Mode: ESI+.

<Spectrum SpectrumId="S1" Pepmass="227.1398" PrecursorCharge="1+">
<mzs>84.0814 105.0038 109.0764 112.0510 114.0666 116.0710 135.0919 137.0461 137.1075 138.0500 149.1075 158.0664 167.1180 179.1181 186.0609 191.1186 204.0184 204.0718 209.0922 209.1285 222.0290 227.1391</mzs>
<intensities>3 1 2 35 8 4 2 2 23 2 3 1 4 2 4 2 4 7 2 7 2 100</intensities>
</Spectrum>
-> Ion formula probably C11H19N2O3+. This scan alone may not settle the call. Observed at 18 s.

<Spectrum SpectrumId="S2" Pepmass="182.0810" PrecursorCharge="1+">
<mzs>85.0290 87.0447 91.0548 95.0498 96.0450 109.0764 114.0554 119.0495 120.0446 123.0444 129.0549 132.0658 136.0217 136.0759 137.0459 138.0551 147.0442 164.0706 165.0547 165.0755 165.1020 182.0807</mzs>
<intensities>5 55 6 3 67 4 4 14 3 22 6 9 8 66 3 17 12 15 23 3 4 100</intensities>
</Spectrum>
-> Tentatively Tyrosine, NC(Cc1ccc(O)cc1)C(=O)O (C9H11NO3, [M+H]+). Observed at 19 s.
Peaks: m/z 182.0807 C9H12NO3+ (precursor); m/z 165.0547 C9H9O3+ (loss of NH3); m/z 164.0706 C9H10NO2+ (loss of H2O); m/z 147.0442 C9H7O2+ (loss of H2O + NH3); m/z 138.0551 C7H8NO2+ (loss of C2H4O); m/z 136.0759 C8H10NO+ (loss of CH2O2); m/z 132.0658 C5H10NO3+ (loss of C4H2); m/z 129.0549 C6H9O3+ (loss of C3H3N); m/z 123.0444 C7H7O2+ (loss of C2H5NO); m/z 120.0446 C7H6NO+ (loss of C2H6O2); m/z 119.0495 C8H7O+ (loss of CH5NO2); m/z 114.0554 C5H8NO2+ (loss of C4H4O); m/z 96.0450 C5H6NO+ (loss of C4H6O2); m/z 95.0498 C6H7O+ (loss of C3H5NO2); m/z 91.0548 C7H7+ (loss of C2H5NO3); m/z 87.0447 C4H7O2+ (loss of C5H5NO); m/z 85.0290 C4H5O2+ (loss of C5H7NO)
Chance of each structure for C9H11NO3 [M+H]+: Tyrosine, NC(Cc1ccc(O)cc1)C(=O)O 0.64; not listed 0.36

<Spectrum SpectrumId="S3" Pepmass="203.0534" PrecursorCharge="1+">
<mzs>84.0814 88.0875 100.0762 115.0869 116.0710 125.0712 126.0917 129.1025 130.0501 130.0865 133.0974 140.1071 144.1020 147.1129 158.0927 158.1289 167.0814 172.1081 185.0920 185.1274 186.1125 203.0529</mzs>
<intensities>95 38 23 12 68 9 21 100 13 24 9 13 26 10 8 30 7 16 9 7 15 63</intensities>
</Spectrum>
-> By mass alone: 130.0501 C5H8NO3+. Observed at 19 s.

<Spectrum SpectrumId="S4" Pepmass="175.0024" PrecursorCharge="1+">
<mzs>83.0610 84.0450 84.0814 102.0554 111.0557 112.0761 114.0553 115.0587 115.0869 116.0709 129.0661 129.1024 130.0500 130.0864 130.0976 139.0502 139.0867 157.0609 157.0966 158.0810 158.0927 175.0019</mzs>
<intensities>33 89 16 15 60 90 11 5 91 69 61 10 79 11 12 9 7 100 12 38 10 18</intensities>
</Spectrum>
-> Unassigned. Observed at 19 s.

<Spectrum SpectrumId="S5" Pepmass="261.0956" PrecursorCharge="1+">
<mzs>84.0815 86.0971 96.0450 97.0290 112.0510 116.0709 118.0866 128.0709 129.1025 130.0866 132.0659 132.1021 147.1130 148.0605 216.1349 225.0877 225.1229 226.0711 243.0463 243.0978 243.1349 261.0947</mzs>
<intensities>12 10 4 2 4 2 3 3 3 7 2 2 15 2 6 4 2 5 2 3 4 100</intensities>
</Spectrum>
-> By mass alone: 132.0659 C5H10NO3+, 130.0866 C6H12NO2+, 129.1025 C6H13N2O+, 118.0866 C5H12NO2+, 116.0709 C5H10NO2+, 97.0290 C5H5O2+, 96.0450 C5H6NO+, 86.0971 C5H12N+, 84.0815 C5H10N+. Observed at 20 s.

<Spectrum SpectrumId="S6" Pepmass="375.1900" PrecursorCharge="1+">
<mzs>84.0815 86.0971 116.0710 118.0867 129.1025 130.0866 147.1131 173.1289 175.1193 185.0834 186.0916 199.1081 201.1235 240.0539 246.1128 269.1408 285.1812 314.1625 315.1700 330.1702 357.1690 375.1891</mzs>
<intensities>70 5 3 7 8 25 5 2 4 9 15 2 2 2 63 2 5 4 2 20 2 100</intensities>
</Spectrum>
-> Neutral losses: CH3NO to 330.1702. By mass alone: 147.1131 C6H15N2O2+, 130.0866 C6H12NO2+, 129.1025 C6H13N2O+, 118.0867 C5H12NO2+, 86.0971 C5H12N+, 84.0815 C5H10N+. Observed at 20 s.

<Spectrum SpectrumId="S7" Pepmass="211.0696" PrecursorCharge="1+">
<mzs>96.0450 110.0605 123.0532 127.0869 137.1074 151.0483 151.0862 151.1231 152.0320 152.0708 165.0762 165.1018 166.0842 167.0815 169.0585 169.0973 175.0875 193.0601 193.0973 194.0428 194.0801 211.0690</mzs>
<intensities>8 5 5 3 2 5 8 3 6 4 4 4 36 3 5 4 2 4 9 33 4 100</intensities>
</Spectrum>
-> Ion formula probably C7H12N2NaO4+. Observed at 22 s.

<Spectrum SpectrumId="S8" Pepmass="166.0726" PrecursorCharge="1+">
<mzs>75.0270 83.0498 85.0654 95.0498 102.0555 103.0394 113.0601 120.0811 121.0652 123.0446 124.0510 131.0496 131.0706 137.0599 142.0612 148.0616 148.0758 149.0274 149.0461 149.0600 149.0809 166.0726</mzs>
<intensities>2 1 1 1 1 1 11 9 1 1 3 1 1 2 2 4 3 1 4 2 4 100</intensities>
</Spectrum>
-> The ion is C6H8N5O+. This scan alone may not settle the call. Observed at 23 s.

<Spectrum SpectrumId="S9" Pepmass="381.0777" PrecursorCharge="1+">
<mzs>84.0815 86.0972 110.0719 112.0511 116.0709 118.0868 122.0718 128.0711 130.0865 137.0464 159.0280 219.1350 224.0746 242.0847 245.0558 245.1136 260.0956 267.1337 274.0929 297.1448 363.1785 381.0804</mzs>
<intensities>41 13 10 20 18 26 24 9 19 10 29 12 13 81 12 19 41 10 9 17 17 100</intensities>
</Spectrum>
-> By mass alone: 128.0711 C6H10NO2+, 118.0868 C5H12NO2+, 116.0709 C5H10NO2+, 86.0972 C5H12N+, 84.0815 C5H10N+. Observed at 23 s.

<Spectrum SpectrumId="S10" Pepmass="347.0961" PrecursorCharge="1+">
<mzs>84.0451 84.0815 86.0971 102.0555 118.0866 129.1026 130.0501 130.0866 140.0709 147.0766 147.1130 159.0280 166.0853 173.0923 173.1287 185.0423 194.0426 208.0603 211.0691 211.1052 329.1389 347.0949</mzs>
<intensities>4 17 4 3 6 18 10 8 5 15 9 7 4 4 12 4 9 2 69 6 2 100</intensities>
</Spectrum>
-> Ranked ion formulas (unconfirmed): C13H16N4NaO6+ (score 0.12, explains 94%). By mass alone: 173.0923 C7H13N2O3+, 147.0766 C5H11N2O3+, 130.0866 C6H12NO2+, 130.0501 C5H8NO3+, 129.1026 C6H13N2O+, 118.0866 C5H12NO2+, 86.0971 C5H12N+, 84.0815 C5H10N+, 84.0451 C4H6NO+. Observed at 23 s.

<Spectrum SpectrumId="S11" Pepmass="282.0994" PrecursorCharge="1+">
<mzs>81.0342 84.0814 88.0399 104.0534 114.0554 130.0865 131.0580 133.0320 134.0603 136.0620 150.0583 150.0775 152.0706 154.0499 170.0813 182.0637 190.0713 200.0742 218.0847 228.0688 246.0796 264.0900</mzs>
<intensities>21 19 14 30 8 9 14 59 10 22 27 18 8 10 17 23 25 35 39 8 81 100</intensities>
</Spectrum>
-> Ion formula probably C13H16NO6+. Observed at 24 s.

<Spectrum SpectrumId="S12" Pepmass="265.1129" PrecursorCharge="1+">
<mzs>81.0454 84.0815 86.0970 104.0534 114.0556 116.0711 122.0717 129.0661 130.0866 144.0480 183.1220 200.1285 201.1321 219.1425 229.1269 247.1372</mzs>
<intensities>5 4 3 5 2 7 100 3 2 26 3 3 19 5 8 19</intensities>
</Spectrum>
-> By mass alone: 81.0454 C4H5N2+. Observed at 24 s.

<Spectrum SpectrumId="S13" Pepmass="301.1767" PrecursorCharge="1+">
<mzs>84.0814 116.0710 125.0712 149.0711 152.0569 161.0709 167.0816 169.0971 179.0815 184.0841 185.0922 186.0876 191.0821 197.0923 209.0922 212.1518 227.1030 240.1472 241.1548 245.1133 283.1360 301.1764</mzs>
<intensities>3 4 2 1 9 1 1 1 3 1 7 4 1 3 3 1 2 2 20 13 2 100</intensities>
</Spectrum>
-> Ion formula probably C14H25N2O5+. The call may need more than this one scan. Observed at 24 s.
Peaks: m/z 301.1764 C14H25N2O5+ (precursor); m/z 245.1133 C10H17N2O5+ (loss of C4H8); m/z 241.1548 C12H21N2O3+ (loss of C2H4O2); m/z 227.1030 C10H15N2O4+ (loss of C4H10O); m/z 197.0923 C9H13N2O3+ (loss of C5H12O2); m/z 185.0922 C8H13N2O3+ (loss of C6H12O2); m/z 169.0971 C8H13N2O2+ (loss of C6H12O3); m/z 167.0816 C8H11N2O2+ (loss of C6H14O3); m/z 161.0709 C9H9N2O+ (loss of C5H16O4); m/z 149.0711 C8H9N2O+ (loss of C6H16O4); m/z 125.0712 C6H9N2O+ (loss of C8H16O4); m/z 116.0710 C5H10NO2+ (loss of C9H15NO3); m/z 84.0814 C5H10N+

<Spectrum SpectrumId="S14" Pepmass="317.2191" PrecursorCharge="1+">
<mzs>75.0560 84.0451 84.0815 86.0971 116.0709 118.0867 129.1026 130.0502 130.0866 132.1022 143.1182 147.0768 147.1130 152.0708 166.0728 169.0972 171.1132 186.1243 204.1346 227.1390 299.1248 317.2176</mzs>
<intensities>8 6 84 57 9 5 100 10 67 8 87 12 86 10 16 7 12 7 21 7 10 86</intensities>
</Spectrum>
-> Tentatively glycylisoleucyllysine, CCC(C)C(NC(=O)CN)C(=O)NC(CCCCN)C(=O)O or a related isomer (C14H28N4O4, [M+H]+). Likely class: Polypeptides. Observed at 24 s.
Peaks: m/z 317.2176 C14H29N4O4+ (precursor); m/z 227.1390 C11H19N2O3+ (loss of C3H10N2O); m/z 204.1346 C8H18N3O3+ (loss of C6H11NO); m/z 186.1243 C8H16N3O2+ (loss of C6H13NO2); m/z 171.1132 C8H15N2O2+ (loss of C6H14N2O2); m/z 169.0972 C8H13N2O2+ (loss of C6H16N2O2); m/z 152.0708 C8H10NO2+ (loss of C6H19N3O2); m/z 147.1130 C6H15N2O2+ (loss of C8H14N2O2); m/z 147.0768 C5H11N2O3+ (loss of C9H18N2O); m/z 143.1182 C7H15N2O+ (loss of C7H14N2O3); m/z 132.1022 C6H14NO2+ (loss of C8H15N3O2); m/z 130.0866 C6H12NO2+ (loss of C8H17N3O2); m/z 130.0502 C5H8NO3+ (loss of C9H21N3O); m/z 129.1026 C6H13N2O+ (loss of C8H16N2O3); m/z 118.0867 C5H12NO2+ (loss of C9H17N3O2); m/z 116.0709 C5H10NO2+; m/z 86.0971 C5H12N+; m/z 84.0815 C5H10N+; m/z 84.0451 C4H6NO+; m/z 75.0560 C2H7N2O+
Chance of each structure for C14H28N4O4 [M+H]+: glycylisoleucyllysine, CCC(C)C(NC(=O)CN)C(=O)NC(CCCCN)C(=O)O 0.09; glycylleucyllysine, CC(C)CC(NC(=O)CN)C(=O)NC(CCCCN)C(=O)O 0.04; not listed 0.87

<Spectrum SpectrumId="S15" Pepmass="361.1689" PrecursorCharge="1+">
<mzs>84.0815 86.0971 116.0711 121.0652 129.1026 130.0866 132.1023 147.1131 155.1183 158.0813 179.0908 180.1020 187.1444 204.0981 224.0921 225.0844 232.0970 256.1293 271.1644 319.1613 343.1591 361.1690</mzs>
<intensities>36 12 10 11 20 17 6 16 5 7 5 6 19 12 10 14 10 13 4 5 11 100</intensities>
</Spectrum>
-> Ranked ion formulas (unconfirmed): C18H25N4O2S+ (score 0.15, explains 83%). Neutral losses: H2O to 343.1591. By mass alone: 155.1183 C8H15N2O+, 147.1131 C6H15N2O2+, 132.1023 C6H14NO2+, 130.0866 C6H12NO2+, 129.1026 C6H13N2O+, 121.0652 C8H9O+, 116.0711 C5H10NO2+, 86.0971 C5H12N+, 84.0815 C5H10N+. Observed at 24 s.

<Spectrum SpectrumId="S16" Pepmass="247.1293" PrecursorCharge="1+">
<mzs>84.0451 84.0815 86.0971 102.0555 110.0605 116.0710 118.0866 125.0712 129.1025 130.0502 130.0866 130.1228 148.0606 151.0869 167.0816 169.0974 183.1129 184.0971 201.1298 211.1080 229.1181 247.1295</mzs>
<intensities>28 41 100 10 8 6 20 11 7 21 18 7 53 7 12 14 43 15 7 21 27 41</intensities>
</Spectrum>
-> Likely formula C10H18N2O5 ([M+H]+, ion C10H19N2O5+). Likely class: Carboxylic acids and derivatives. This scan alone may not settle the call. Observed at 25 s.
Peaks: m/z 247.1295 C10H19N2O5+ (precursor); m/z 229.1181 C10H17N2O4+ (loss of H2O); m/z 211.1080 C10H15N2O3+ (loss of 2 H2O); m/z 184.0971 C9H14NO3+ (loss of CH5NO2); m/z 183.1129 C9H15N2O2+ (loss of CH2O2 + H2O); m/z 169.0974 C8H13N2O2+ (loss of C2H6O3); m/z 167.0816 C8H11N2O2+ (loss of C2H8O3); m/z 151.0869 C8H11N2O+ (loss of C2H8O4); m/z 148.0606 C5H10NO4+ (loss of C5H9NO); m/z 130.1228 C7H16NO+ (loss of C3H3NO4); m/z 130.0866 C6H12NO2+ (loss of C4H7NO3); m/z 130.0502 C5H8NO3+ (loss of C5H11NO2); m/z 129.1025 C6H13N2O+ (loss of C4H6O4); m/z 125.0712 C6H9N2O+ (loss of C4H10O4); m/z 118.0866 C5H12NO2+ (loss of C5H7NO3); m/z 116.0710 C5H10NO2+ (loss of C5H9NO3); m/z 110.0605 C6H8NO+ (loss of C4H11NO4); m/z 102.0555 C4H8NO2+ (loss of C6H11NO3); m/z 86.0971 C5H12N+ (loss of C5H7NO5); m/z 84.0815 C5H10N+ (loss of C5H9NO5); m/z 84.0451 C4H6NO+ (loss of C6H13NO4)

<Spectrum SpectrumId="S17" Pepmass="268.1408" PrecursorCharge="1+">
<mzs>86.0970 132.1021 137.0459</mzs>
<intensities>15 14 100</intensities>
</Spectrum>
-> Likely formula C11H17N5O3 ([M+H]+, ion C11H18N5O3+). Likely class: Carboxylic acids and derivatives. Observed at 25 s.
Peaks: m/z 137.0459 C5H5N4O+ (loss of C6H13NO2); m/z 132.1021 C6H14NO2+ (loss of C5H4N4O); m/z 86.0970 C5H12N+ (loss of C6H6N4O3)

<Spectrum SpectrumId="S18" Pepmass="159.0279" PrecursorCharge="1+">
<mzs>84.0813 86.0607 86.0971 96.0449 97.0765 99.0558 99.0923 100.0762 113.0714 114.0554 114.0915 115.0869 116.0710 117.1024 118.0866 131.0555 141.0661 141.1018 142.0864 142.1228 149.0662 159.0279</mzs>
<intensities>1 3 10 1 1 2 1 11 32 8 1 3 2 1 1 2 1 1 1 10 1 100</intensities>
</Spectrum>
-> Unassigned. Observed at 26 s.

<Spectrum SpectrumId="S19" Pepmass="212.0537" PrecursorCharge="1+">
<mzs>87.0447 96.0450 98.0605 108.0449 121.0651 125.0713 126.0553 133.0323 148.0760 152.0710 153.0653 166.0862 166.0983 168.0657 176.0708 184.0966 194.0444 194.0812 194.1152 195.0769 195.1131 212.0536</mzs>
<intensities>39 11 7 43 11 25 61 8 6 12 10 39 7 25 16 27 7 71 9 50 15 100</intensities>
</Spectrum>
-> The ion is C7H11NNaO5+. Another ion of the same compound would help confirm this. Observed at 28 s.

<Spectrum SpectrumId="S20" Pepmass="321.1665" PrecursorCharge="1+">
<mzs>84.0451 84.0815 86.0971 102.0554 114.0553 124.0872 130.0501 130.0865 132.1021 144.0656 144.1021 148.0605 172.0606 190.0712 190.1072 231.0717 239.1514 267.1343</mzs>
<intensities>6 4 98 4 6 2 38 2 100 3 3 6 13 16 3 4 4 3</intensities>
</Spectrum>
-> Likely formula C13H24N2O7 ([M+H]+, ion C13H25N2O7+). This scan alone may not settle the call. Observed at 30 s.
Peaks: m/z 190.0712 C7H12NO5+ (loss of C6H13NO2); m/z 172.0606 C7H10NO4+ (loss of C6H15NO3); m/z 148.0605 C5H10NO4+ (loss of C8H15NO3); m/z 132.1021 C6H14NO2+ (loss of C7H11NO5); m/z 130.0501 C5H8NO3+ (loss of C8H17NO4); m/z 114.0553 C5H8NO2+; m/z 86.0971 C5H12N+; m/z 84.0451 C4H6NO+

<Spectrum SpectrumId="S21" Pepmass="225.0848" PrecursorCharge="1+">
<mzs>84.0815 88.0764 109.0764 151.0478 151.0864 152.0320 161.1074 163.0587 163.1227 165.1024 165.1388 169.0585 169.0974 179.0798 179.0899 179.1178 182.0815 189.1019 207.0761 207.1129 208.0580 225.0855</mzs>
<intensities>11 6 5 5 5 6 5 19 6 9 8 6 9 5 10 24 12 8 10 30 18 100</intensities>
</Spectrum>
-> The ion is C8H14N2NaO4+. Another ion of the same compound would help confirm this. Observed at 30 s.

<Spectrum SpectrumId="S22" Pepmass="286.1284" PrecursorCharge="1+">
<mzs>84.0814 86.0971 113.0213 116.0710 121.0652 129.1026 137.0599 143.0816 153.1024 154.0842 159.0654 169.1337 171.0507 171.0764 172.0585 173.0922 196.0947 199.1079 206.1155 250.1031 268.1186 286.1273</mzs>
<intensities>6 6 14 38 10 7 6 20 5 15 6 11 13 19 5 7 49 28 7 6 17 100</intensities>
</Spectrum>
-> Likely formula C11H21NO6 ([M+Na]+, ion C11H21NNaO6+). Observed at 31 s.
Peaks: m/z 286.1273 C11H21NNaO6+ (precursor); m/z 206.1155 C10H17NNaO2+ (loss of CH4O4); m/z 196.0947 C8H15NNaO3+ (loss of C3H6O3); m/z 172.0585 C5H11NNaO4+ (loss of C6H10O2); m/z 159.0654 C7H11O4+ (loss of C4H10NNaO2); m/z 154.0842 C6H13NNaO2+ (loss of C5H8O4); m/z 137.0599 C8H9O2+ (loss of C3H12NNaO4); m/z 121.0652 C8H9O+ (loss of C3H12NNaO5); m/z 116.0710 C5H10NO2+ (loss of C6H11NaO4); m/z 113.0213 C3H6NaO3+ (loss of C8H15NO3); m/z 86.0971 C5H12N+; m/z 84.0814 C5H10N+

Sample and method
Source: Mus musculus
Acquired on: Q Exactive
Preparation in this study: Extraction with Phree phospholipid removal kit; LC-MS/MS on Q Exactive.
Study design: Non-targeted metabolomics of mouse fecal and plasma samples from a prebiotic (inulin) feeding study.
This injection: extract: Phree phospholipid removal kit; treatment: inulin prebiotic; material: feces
Title: Plasma and Fecal Samples
MassIVE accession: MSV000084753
